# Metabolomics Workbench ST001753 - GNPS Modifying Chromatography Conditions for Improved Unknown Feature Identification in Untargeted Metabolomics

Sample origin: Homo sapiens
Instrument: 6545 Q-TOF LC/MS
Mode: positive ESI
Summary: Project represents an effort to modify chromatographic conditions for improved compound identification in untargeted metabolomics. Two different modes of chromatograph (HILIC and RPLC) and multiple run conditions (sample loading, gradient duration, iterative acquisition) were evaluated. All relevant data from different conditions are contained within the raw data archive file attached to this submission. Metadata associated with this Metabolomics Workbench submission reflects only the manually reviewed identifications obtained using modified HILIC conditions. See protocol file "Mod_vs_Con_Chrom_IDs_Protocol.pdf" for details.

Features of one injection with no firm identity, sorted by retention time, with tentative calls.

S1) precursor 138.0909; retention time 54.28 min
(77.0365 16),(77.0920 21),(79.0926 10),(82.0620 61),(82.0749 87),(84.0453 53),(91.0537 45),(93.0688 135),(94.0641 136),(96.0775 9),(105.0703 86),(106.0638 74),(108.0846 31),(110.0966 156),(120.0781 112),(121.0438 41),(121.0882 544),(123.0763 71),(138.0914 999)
Ion C8H12NO+, likely [M+H]+ of C8H11NO; structure open.
Annotated peaks: m/z 84.0453 C4H6NO+ (C4H6 lost); m/z 91.0537 C7H7+ (CH5NO lost); m/z 93.0688 C7H9+ (CH3NO lost); m/z 94.0641 C6H8N+ (C2H4O lost); m/z 106.0638 C7H8N+ (CH4O lost); m/z 110.0966 C7H12N+ (CO lost); m/z 138.0914 C8H12NO+ (precursor)
Ranked candidates for C8H11NO [M+H]+: 0.04 2-amino-3,6-dimethylcyclohexa-2,4-dien-1-one, CC1=C(N)C(=O)C(C)C=C1; 0.03 N-methyl-N-(2-methylphenyl)hydroxylamine, Cc1ccccc1N(C)O; 0.03 N-(2-cyclohexa-1,5-dien-1-ylethylidene)hydroxylamine, ON=CCC1=CCCC=C1; 0.90 not listed

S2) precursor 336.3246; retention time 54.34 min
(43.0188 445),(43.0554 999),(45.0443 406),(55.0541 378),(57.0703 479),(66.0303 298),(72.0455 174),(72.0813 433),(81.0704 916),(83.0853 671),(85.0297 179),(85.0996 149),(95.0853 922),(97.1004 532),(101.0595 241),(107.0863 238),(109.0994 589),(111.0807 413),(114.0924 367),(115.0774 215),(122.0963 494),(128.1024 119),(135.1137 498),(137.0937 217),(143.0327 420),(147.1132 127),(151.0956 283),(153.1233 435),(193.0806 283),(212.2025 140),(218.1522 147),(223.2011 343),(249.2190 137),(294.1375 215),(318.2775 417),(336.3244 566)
Best ion formula, uncertain: C22H42NO+.
Annotated peaks: m/z 43.0188 C2H3O+; m/z 43.0554 C3H7+; m/z 55.0541 C4H7+; m/z 57.0703 C4H9+; m/z 72.0455 C3H6NO+; m/z 72.0813 C4H10N+; m/z 81.0704 C6H9+; m/z 83.0853 C6H11+; m/z 85.0996 C6H13+; m/z 95.0853 C7H11+; m/z 97.1004 C7H13+; m/z 107.0863 C8H11+; m/z 111.0807 C7H11O+; m/z 114.0924 C6H12NO+; m/z 122.0963 C8H12N+; m/z 212.2025 C13H26NO+; m/z 249.2190 C17H29O+ (C5H13N lost); m/z 336.3244 C22H42NO+ (precursor)

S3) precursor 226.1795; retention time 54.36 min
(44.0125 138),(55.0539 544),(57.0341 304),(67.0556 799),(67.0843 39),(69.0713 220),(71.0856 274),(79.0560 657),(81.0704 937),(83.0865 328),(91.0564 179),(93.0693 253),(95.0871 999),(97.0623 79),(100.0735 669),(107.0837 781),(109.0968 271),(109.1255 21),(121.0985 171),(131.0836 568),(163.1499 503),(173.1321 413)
Best ion formula, uncertain: C13H24NO2+. A better scan would help confirm this. Some main peaks are unassigned, so the spectrum may be mixed.

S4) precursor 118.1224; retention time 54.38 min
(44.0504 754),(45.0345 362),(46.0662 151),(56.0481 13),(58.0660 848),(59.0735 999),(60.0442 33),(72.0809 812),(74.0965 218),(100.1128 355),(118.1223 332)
Likely N,N-Diethylethanolamine, CCN(CC)CCO (C6H15NO, [M+H]+). Likely class: Organonitrogen compounds.
Annotated peaks: m/z 44.0504 C2H6N+ (C4H10O lost); m/z 45.0345 C2H5O+ (C4H11N lost); m/z 46.0662 C2H8N+ (C4H8O lost); m/z 58.0660 C3H8N+ (C3H8O lost); m/z 72.0809 C4H10N+ (C2H6O lost); m/z 74.0965 C4H12N+ (C2H4O lost); m/z 100.1128 C6H14N+ (H2O lost); m/z 118.1223 C6H16NO+ (precursor)
Ranked candidates for C6H15NO [M+H]+: 0.80 N,N-Diethylethanolamine, CCN(CC)CCO; 0.20 not listed

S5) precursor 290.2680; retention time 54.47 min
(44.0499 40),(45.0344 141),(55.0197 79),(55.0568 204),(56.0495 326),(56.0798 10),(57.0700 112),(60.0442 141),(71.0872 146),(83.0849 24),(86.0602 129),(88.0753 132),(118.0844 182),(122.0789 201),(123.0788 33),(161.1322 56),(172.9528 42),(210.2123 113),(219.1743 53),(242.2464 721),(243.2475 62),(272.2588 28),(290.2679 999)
Best ion formula, uncertain: C16H36NO3+.
Annotated peaks: m/z 44.0499 C2H6N+; m/z 45.0344 C2H5O+; m/z 56.0495 C3H6N+; m/z 57.0700 C4H9+; m/z 60.0442 C2H6NO+; m/z 86.0602 C4H8NO+; m/z 88.0753 C4H10NO+; m/z 242.2464 C15H32NO+ (CH4O2 lost); m/z 290.2679 C16H36NO3+ (precursor)

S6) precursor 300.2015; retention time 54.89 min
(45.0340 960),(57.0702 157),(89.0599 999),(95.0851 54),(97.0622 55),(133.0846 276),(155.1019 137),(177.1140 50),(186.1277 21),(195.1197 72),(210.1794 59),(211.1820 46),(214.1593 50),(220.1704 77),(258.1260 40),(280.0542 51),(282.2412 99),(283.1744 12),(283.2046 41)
Likely Hexaethylene glycol, OCCOCCOCCOCCOCCOCCO (C12H26O7, [M+NH4]+).
Annotated peaks: m/z 45.0340 C2H5O+; m/z 57.0702 C4H9+; m/z 89.0599 C4H9O2+ (*CCOCCO); m/z 95.0851 C7H11+; m/z 133.0846 C6H13O3+ (*CCOCCOCCO)
Ranked candidates for C12H26O7 [M+NH4]+: 0.88 Hexaethylene glycol, OCCOCCOCCOCCOCCOCCO; 0.12 not listed

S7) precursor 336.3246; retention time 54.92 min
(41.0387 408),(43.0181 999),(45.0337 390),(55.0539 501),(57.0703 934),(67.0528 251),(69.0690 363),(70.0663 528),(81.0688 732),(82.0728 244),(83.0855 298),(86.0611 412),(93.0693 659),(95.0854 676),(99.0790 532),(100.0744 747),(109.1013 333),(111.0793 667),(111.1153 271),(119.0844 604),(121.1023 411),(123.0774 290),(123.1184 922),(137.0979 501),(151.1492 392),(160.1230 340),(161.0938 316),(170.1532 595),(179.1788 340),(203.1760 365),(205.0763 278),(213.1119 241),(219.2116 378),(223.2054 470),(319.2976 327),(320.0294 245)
Best ion formula, uncertain: C22H42NO+. This spectrum alone may not be enough to confirm it.
Annotated peaks: m/z 41.0387 C3H5+; m/z 43.0181 C2H3O+; m/z 45.0337 C2H5O+; m/z 55.0539 C4H7+; m/z 57.0703 C4H9+; m/z 67.0528 C5H7+; m/z 69.0690 C5H9+; m/z 70.0663 C4H8N+; m/z 81.0688 C6H9+; m/z 83.0855 C6H11+; m/z 86.0611 C4H8NO+; m/z 93.0693 C7H9+; m/z 95.0854 C7H11+; m/z 99.0790 C6H11O+; m/z 100.0744 C5H10NO+; m/z 109.1013 C8H13+; m/z 111.0793 C7H11O+; m/z 111.1153 C8H15+; m/z 119.0844 C9H11+; m/z 121.1023 C9H13+; m/z 151.1492 C11H19+; m/z 170.1532 C10H20NO+; m/z 179.1788 C13H23+; m/z 219.2116 C16H27+; m/z 223.2054 C15H27O+; m/z 319.2976 C22H39O+ (NH3 lost)

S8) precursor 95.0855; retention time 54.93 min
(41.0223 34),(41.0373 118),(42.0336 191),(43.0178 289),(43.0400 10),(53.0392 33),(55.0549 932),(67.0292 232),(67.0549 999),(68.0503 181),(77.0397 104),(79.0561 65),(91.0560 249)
Best ion formula, uncertain: C7H11+. A better scan would help confirm this.
Annotated peaks: m/z 41.0373 C3H5+ (C4H6 lost); m/z 55.0549 C4H7+ (C3H4 lost); m/z 67.0549 C5H7+ (C2H4 lost)

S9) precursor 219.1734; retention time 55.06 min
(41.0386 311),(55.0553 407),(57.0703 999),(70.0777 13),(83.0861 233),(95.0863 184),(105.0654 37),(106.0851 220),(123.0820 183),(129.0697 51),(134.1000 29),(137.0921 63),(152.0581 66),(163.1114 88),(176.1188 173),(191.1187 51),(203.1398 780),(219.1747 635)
Best ion formula, uncertain: C15H23O+.
Annotated peaks: m/z 41.0386 C3H5+; m/z 55.0553 C4H7+; m/z 57.0703 C4H9+; m/z 83.0861 C6H11+; m/z 95.0863 C7H11+; m/z 163.1114 C11H15O+ (C4H8 lost); m/z 219.1747 C15H23O+ (precursor)
Ranked candidates for C15H24O2 [M+H-H2O]+: 0.30 BHT-OH, CC1(O)C=C(C(C)(C)C)C(=O)C(C(C)(C)C)=C1; 0.70 not listed

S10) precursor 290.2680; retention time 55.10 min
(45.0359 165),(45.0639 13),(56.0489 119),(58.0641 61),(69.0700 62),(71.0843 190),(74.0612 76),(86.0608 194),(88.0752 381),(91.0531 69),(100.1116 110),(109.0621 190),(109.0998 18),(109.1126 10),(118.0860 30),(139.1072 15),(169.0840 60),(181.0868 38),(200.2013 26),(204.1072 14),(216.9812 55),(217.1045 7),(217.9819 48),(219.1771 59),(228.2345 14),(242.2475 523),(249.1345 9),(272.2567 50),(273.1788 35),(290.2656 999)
Candidate ion formulas, none certain: C16H36NO3+ (67% of fragment height). Assuming C16H36NO3+: fragment formulas: 272.2567 C16H34NO2+, 242.2475 C15H32NO+, 200.2013 C12H26NO+, 118.0860 C5H12NO2+, 100.1116 C6H14N+, 91.0531 C7H7+, 88.0752 C4H10NO+, 86.0608 C4H8NO+, 74.0612 C3H8NO+, 71.0843 C5H11+, 69.0700 C5H9+, 58.0641 C3H8N+, 56.0489 C3H6N+.

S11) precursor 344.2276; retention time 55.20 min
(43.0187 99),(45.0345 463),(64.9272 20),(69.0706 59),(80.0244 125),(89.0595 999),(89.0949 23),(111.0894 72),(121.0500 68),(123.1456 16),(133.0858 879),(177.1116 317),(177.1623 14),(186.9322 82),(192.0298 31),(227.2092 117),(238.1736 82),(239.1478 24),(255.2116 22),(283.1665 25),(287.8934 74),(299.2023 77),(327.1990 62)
[M+NH4]+ of C14H30O8; probably heptaethylene glycol, OCCOCCOCCOCCOCCOCCOCCO or a near isomer.
Annotated peaks: m/z 43.0187 C2H3O+; m/z 45.0345 C2H5O+; m/z 69.0706 C5H9+; m/z 89.0595 C4H9O2+; m/z 121.0500 C4H9O4+; m/z 133.0858 C6H13O3+; m/z 177.1116 C8H17O4+; m/z 327.1990 C14H31O8+ (NH3 lost)
Ranked candidates for C14H30O8 [M+NH4]+: 0.43 heptaethylene glycol, OCCOCCOCCOCCOCCOCCOCCO; 0.57 not listed

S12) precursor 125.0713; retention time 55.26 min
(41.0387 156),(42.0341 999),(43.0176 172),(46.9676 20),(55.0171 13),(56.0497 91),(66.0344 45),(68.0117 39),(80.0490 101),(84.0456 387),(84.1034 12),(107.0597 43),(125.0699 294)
Best ion formula, uncertain: C6H9N2O+. A better scan would help confirm this.
Annotated peaks: m/z 41.0387 C3H5+ (C3H4N2O lost); m/z 42.0341 C2H4N+ (C4H5NO lost); m/z 43.0176 C2H3O+ (C4H6N2 lost); m/z 56.0497 C3H6N+ (C3H3NO lost); m/z 66.0344 C4H4N+ (C2H5NO lost); m/z 80.0490 C5H6N+ (CH3NO lost); m/z 84.0456 C4H6NO+ (C2H3N lost); m/z 107.0597 C6H7N2+ (H2O lost); m/z 125.0699 C6H9N2O+ (precursor)

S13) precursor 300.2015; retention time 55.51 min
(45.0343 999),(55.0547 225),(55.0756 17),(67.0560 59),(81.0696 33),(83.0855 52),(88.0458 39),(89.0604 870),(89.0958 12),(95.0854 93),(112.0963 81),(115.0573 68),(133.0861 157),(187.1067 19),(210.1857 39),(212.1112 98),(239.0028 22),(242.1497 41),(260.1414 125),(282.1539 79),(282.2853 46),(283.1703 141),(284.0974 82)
Likely Hexaethylene glycol, OCCOCCOCCOCCOCCOCCO (C12H26O7, [M+NH4]+).
Annotated peaks: m/z 45.0343 C2H5O+; m/z 55.0547 C4H7+; m/z 83.0855 C6H11+; m/z 89.0604 C4H9O2+ (*CCOCCO); m/z 95.0854 C7H11+; m/z 133.0861 C6H13O3+ (*CCOCCOCCO); m/z 212.1112 C7H18NO6+ (C5H12O lost)
Ranked candidates for C12H26O7 [M+NH4]+: 0.86 Hexaethylene glycol, OCCOCCOCCOCCOCCOCCO; 0.14 not listed

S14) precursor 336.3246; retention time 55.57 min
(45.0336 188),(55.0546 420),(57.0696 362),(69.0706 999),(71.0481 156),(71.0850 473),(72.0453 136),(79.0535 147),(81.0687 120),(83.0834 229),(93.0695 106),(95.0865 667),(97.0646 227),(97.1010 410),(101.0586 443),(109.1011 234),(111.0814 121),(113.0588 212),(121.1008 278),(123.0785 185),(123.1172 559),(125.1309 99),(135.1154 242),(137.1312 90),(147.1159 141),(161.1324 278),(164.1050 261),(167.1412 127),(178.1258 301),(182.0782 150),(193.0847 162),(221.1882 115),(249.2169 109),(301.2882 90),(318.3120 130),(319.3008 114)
Best ion formula, uncertain: C22H42NO+. A better scan would help confirm this.
Annotated peaks: m/z 45.0336 C2H5O+; m/z 55.0546 C4H7+; m/z 57.0696 C4H9+; m/z 69.0706 C5H9+; m/z 71.0481 C4H7O+; m/z 71.0850 C5H11+; m/z 72.0453 C3H6NO+; m/z 79.0535 C6H7+; m/z 81.0687 C6H9+; m/z 93.0695 C7H9+; m/z 95.0865 C7H11+; m/z 97.0646 C6H9O+; m/z 97.1010 C7H13+; m/z 109.1011 C8H13+; m/z 111.0814 C7H11O+; m/z 121.1008 C9H13+; m/z 123.1172 C9H15+; m/z 135.1154 C10H15+; m/z 137.1312 C10H17+; m/z 147.1159 C11H15+; m/z 161.1324 C12H17+; m/z 221.1882 C15H25O+; m/z 301.2882 C22H37+ (H2O + NH3 lost); m/z 319.3008 C22H39O+ (NH3 lost)

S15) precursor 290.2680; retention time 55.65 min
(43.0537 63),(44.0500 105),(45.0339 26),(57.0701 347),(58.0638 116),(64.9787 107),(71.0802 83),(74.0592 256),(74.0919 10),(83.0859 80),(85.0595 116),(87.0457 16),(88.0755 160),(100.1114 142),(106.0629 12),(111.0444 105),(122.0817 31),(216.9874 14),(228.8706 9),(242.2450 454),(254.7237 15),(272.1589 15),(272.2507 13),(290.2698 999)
Best ion formula, uncertain: C16H36NO3+.
Annotated peaks: m/z 43.0537 C3H7+; m/z 44.0500 C2H6N+; m/z 45.0339 C2H5O+; m/z 57.0701 C4H9+; m/z 58.0638 C3H8N+; m/z 74.0592 C3H8NO+; m/z 83.0859 C6H11+; m/z 88.0755 C4H10NO+; m/z 100.1114 C6H14N+; m/z 122.0817 C4H12NO3+; m/z 290.2698 C16H36NO3+ (precursor)

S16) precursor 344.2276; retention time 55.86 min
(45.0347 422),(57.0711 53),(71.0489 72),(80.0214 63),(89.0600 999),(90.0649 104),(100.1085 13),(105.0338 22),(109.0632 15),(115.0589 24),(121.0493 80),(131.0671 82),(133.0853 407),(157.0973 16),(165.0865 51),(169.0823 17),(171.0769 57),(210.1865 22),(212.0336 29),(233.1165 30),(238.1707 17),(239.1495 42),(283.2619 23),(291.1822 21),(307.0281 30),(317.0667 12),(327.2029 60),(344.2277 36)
[M+NH4]+ of C14H30O8; probably heptaethylene glycol, OCCOCCOCCOCCOCCOCCOCCO or a near isomer. Likely class: Organooxygen compounds.
Annotated peaks: m/z 45.0347 C2H5O+; m/z 57.0711 C4H9+; m/z 71.0489 C4H7O+; m/z 89.0600 C4H9O2+; m/z 121.0493 C4H9O4+; m/z 133.0853 C6H13O3+; m/z 239.1495 C10H23O6+; m/z 327.2029 C14H31O8+ (NH3 lost); m/z 344.2277 C14H34NO8+ (precursor)
Ranked candidates for C14H30O8 [M+NH4]+: 0.43 heptaethylene glycol, OCCOCCOCCOCCOCCOCCOCCO; 0.57 not listed
